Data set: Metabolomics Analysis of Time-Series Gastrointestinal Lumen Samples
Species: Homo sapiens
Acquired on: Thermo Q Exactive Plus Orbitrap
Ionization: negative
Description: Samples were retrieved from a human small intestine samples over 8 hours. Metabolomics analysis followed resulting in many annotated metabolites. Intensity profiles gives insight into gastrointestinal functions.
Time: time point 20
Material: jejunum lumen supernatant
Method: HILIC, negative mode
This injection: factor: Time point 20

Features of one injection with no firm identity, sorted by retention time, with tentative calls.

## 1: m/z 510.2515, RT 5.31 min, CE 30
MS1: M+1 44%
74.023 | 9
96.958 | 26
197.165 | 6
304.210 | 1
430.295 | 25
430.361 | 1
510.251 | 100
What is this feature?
[M-H]- of C26H41NO7S, probably CC(CCC(=O)NCC(=O)O)C1CCC2C3CC=C4CC(OS(=O)(=O)O)CCC4(C)C3CCC12C. Class: Steroids and steroid derivatives. Estimated probability 0.74.
Chance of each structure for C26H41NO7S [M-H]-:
  CC(CCC(=O)NCC(=O)O)C1CCC2C3CC=C4CC(OS(=O)(=O)O)CCC4(C)C3CCC12C (0.74)
  something else (0.26)
Peak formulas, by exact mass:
  74.023 = C2H4NO2- glycinate
  96.958 = HO4S- hydrogen sulfate
  304.210 = C15H30NO5-
  510.251 = C26H40NO7S- (precursor)

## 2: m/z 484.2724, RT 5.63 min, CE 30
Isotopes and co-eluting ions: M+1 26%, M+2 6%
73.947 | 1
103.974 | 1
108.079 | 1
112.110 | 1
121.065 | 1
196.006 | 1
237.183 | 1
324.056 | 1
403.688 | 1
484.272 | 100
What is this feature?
Tentative composition C22H44O9P-. What was isolated is the M+1 isotope of that ion.

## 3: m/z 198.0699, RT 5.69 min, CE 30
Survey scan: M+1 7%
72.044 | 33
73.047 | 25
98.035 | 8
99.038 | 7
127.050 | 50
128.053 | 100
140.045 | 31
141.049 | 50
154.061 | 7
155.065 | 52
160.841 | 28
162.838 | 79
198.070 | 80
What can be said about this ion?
The ion is C7H9N4O3-. What was isolated is the M+1 isotope of that ion.
